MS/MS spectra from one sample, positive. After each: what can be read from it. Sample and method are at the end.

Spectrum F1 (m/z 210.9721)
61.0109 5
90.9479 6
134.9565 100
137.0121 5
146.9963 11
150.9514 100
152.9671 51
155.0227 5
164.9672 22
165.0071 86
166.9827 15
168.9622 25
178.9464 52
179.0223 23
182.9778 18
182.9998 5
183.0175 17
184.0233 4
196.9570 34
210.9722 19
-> Reads as inorganic or metal-containing ion. Estimated probability 0.80. It comes off at 24.7 min.

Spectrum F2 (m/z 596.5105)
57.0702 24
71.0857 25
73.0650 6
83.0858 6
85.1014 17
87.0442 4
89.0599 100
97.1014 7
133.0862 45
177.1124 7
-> Tentatively CCCCCCCCCCCCCCCCCCOCCOCCOCCOCCOCCOCCOCCO or a related isomer (C32H66O8, [M+NH4]+). Estimated probability 0.50. It comes off at 24.0 min.
Peak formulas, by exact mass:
- 97.1014: C7H13+
- 87.0442: C4H7O2+
- 85.1014: C6H13+
- 83.0858: C6H11+
- 73.0650: C4H9O+
- 71.0857: C5H11+
- 57.0702: C4H9+
Ranked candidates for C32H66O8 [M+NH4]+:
- CCCCCCCCCCCCCCCCCCOCCOCCOCCOCCOCCOCCOCCO 0.50
- none of these 0.50

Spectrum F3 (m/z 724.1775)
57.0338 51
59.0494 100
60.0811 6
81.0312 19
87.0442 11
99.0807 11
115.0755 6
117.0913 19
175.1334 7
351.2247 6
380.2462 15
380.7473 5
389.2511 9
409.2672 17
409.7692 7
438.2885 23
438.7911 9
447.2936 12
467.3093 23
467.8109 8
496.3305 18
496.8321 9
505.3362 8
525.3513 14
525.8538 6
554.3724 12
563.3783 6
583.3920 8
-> Small ions: 117.0913 C6H13O2+, 115.0755 C6H11O2+, 99.0807 C6H11O+, 87.0442 C4H7O2+, 60.0811 C3H10N+, 59.0494 C3H7O+, 57.0338 C3H5O+. Formula: undetermined. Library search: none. It comes off at 23.3 min.

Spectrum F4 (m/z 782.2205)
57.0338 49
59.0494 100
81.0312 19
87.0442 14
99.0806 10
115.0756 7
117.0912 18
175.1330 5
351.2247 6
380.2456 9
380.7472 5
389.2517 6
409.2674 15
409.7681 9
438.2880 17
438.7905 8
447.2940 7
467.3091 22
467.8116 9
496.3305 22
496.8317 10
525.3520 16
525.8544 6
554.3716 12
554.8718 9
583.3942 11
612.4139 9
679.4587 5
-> Small ions: 117.0912 C6H13O2+, 115.0756 C6H11O2+, 99.0806 C6H11O+, 87.0442 C4H7O2+, 59.0494 C3H7O+, 57.0338 C3H5O+. Formula: undetermined. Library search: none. It comes off at 23.8 min.

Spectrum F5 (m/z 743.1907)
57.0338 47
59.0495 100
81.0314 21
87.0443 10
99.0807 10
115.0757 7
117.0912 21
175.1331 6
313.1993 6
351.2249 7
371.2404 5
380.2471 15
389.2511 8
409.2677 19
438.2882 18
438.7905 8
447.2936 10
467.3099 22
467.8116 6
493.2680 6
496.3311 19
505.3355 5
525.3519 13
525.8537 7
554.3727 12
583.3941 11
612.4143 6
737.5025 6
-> Small ions: 117.0912 C6H13O2+, 115.0757 C6H11O2+, 99.0807 C6H11O+, 87.0443 C4H7O2+, 59.0495 C3H7O+, 57.0338 C3H5O+. Formula: undetermined. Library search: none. It comes off at 23.3 min.

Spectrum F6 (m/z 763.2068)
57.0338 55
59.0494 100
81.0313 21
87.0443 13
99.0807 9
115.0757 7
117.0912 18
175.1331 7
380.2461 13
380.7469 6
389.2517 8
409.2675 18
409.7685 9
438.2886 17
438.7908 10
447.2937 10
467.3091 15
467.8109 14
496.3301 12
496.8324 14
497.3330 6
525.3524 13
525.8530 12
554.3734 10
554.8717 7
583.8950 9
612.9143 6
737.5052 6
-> Small ions: 117.0912 C6H13O2+, 115.0757 C6H11O2+, 99.0807 C6H11O+, 87.0443 C4H7O2+, 59.0494 C3H7O+, 57.0338 C3H5O+. Formula: undetermined. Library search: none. It comes off at 23.6 min.

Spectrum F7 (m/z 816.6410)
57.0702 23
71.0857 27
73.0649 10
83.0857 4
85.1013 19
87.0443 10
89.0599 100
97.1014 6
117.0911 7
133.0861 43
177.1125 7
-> Ion C42H90NO13+, likely [M+NH4]+ of C42H86O13; structure open. Estimated probability 0.98. It comes off at 23.8 min.
Peak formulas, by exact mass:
- 177.1125: C8H17O4+
- 133.0861: C6H13O3+
- 117.0911: C6H13O2+
- 97.1014: C7H13+
- 89.0599: C4H9O2+
- 87.0443: C4H7O2+
- 85.1013: C6H13+
- 83.0857: C6H11+
- 73.0649: C4H9O+
- 71.0857: C5H11+
- 57.0702: C4H9+
Ranked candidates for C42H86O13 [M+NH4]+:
- CCCCCCCCCCCCCCCCCCOCCOCCOCCOCCOCCOCCOCCOCCOCCOCCOCCOCCO 0.30
- none of these 0.70

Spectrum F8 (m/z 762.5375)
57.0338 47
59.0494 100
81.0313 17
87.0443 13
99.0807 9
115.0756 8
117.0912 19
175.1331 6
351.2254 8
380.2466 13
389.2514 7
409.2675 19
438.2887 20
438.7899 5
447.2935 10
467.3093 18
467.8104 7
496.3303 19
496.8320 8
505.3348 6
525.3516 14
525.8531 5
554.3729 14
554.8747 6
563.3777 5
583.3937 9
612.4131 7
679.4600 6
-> Small ions: 117.0912 C6H13O2+, 115.0756 C6H11O2+, 99.0807 C6H11O+, 87.0443 C4H7O2+, 59.0494 C3H7O+, 57.0338 C3H5O+. Formula: undetermined. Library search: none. It comes off at 23.6 min.

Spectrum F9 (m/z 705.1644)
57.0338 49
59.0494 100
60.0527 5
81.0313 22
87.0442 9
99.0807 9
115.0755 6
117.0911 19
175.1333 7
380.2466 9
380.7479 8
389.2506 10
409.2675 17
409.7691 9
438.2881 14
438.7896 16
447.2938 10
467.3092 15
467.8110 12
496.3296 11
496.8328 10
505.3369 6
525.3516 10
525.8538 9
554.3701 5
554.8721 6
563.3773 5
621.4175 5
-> Small ions: 117.0911 C6H13O2+, 115.0755 C6H11O2+, 99.0807 C6H11O+, 87.0442 C4H7O2+, 59.0494 C3H7O+, 57.0338 C3H5O+. Formula: undetermined. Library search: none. It comes off at 23.0 min.

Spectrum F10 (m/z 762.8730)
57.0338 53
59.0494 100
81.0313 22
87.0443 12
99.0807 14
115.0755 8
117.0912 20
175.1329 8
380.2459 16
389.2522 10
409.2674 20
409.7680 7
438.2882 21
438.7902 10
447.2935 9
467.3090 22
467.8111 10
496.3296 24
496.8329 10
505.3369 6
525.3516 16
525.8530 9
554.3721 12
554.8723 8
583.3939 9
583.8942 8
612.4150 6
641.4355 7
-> Small ions: 117.0912 C6H13O2+, 115.0755 C6H11O2+, 99.0807 C6H11O+, 87.0443 C4H7O2+, 59.0494 C3H7O+, 57.0338 C3H5O+. Formula: undetermined. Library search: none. It comes off at 23.5 min.

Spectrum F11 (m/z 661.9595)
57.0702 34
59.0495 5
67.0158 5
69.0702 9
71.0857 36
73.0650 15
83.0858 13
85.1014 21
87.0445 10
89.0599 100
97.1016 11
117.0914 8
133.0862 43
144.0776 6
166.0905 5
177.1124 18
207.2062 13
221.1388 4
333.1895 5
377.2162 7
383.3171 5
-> Small ions: 133.0862 C6H13O3+, 117.0914 C6H13O2+, 97.1016 C7H13+, 89.0599 C4H9O2+, 87.0445 C4H7O2+, 85.1014 C6H13+, 83.0858 C6H11+, 73.0650 C4H9O+, 71.0857 C5H11+, 69.0702 C5H9+, 59.0495 C3H7O+, 57.0702 C4H9+. Formula: undetermined. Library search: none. It comes off at 23.3 min.

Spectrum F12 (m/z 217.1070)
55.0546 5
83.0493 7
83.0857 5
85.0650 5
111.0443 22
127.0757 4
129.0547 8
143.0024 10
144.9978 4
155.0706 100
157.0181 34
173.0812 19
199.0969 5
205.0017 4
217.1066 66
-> Ion C10H17O5+, likely [M+H]+ of C10H16O5; structure open. A better scan would help confirm this. Estimated probability 0.76. It comes off at 30.0 min.
Peak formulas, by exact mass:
- 217.1066: C10H17O5+ (precursor)
- 199.0969: C10H15O4+ (H2O lost)
- 173.0812: C8H13O4+ (C2H4O lost)
- 155.0706: C8H11O3+ (C2H6O2 lost)
- 129.0547: C6H9O3+ (C4H8O2 lost)
- 127.0757: C7H11O2+ (C3H6O3 lost)
- 111.0443: C6H7O2+
- 85.0650: C5H9O+
- 83.0857: C6H11+
- 83.0493: C5H7O+
- 55.0546: C4H7+
Ranked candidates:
- Lactone G (AA-DEG), O=C1CCCCC(=O)OCCOCCO1 as [M+H]+ 0.17
- bis(2-hydroxyethyl) hexanedioate, O=C(CCCCC(=O)OCCO)OCCO as [M+H-H2O]+ 0.05
- none of these 0.78

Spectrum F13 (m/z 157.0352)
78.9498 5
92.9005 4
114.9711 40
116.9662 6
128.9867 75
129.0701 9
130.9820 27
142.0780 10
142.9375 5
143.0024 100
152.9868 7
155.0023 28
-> Ion formula probably C4H13O2S2+. Another ion of the same compound would help confirm this. It comes off at 29.7 min.

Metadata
Acquired on: Q Exactive HF
Setting: river, Luxembourg monitoring
Material: river surface water
Extract: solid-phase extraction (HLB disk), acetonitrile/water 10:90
Method: LC-HRMS Q Exactive HF, positive mode
Data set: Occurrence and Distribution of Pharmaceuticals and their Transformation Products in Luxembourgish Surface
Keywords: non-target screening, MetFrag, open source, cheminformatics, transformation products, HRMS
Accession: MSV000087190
